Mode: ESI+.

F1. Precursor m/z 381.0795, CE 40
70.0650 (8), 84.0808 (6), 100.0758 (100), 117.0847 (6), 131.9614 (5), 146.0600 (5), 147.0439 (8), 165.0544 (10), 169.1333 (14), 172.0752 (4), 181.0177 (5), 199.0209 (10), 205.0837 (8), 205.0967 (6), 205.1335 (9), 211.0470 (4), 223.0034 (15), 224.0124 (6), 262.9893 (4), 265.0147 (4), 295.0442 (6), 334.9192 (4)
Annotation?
Fragments with one fitting formula: 169.1333 C9H17N2O+, 100.0758 C5H10NO+, 70.0650 C4H8N+.

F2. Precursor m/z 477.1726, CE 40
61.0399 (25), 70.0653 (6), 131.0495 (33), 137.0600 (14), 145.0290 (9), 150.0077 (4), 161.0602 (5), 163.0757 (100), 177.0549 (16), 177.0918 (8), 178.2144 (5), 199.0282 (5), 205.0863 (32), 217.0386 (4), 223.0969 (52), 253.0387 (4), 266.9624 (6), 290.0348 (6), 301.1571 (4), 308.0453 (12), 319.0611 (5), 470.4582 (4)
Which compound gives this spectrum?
Fragments with one fitting formula: 137.0600 C8H9O2+, 70.0653 C4H8N+.

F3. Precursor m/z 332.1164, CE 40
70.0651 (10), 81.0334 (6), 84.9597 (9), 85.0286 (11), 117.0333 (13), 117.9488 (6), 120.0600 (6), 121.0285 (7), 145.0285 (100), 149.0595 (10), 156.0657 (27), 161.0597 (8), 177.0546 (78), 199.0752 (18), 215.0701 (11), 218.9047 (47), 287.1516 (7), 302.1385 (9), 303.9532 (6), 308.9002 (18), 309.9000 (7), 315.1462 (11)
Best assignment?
Fragments with one fitting formula: 156.0657 C7H10NO3+, 117.0333 C8H5O+, 85.0286 C4H5O2+.

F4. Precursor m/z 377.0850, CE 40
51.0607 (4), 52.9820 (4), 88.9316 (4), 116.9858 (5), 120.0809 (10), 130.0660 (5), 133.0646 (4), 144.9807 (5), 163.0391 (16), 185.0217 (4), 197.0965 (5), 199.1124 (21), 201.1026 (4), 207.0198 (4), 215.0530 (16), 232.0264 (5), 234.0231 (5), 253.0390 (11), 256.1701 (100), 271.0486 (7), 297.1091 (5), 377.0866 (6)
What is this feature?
Ion formula probably C16H18NaO9+. Some main peaks are unassigned, so the spectrum may be mixed.

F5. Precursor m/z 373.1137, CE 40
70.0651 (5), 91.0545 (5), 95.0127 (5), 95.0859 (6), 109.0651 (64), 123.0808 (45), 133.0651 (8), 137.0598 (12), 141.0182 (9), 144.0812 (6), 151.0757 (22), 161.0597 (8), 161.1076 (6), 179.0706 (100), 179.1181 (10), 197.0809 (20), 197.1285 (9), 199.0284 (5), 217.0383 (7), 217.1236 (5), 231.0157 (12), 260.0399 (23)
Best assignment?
Losses from the precursor: C6H8O6 to 197.0809. Assigned ions: 179.0706 C10H11O3+, 151.0757 C9H11O2+, 123.0808 C8H11O+, 109.0651 C7H9O+. Ion C16H21O10+, likely [M+H]+ of C16H20O10; structure open.

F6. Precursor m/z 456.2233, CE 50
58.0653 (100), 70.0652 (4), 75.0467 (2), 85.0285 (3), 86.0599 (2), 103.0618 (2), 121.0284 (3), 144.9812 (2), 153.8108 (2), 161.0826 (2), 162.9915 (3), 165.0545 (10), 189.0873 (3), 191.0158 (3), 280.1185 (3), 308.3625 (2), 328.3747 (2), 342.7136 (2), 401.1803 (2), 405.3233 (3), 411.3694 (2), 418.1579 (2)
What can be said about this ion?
Fragments with one fitting formula: 58.0653 C3H8N+. Candidate ion formulas, none certain: C22H34NO9+, score 0.57.

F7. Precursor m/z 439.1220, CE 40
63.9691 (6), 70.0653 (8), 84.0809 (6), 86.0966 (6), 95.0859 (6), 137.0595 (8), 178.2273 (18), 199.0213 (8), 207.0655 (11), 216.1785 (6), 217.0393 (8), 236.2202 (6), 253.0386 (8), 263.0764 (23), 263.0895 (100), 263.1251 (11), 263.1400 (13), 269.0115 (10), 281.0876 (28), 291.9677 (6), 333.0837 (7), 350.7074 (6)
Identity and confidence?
Losses from the precursor: C6H8O6 to 263.0895. Ion formula probably C18H24NaO11+. This scan alone may not settle the call.

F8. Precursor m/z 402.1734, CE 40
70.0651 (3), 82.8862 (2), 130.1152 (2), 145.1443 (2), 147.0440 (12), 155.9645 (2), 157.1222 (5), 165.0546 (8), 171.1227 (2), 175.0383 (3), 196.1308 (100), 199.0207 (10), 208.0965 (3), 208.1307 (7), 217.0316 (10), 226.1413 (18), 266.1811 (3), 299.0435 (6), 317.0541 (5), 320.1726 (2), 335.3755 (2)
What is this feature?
Losses from the precursor: C6H8O6 to 226.1413. Ion formula probably C16H29NNaO9+. This scan alone may not settle the call.

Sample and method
Source given for the study: Homo sapiens
Data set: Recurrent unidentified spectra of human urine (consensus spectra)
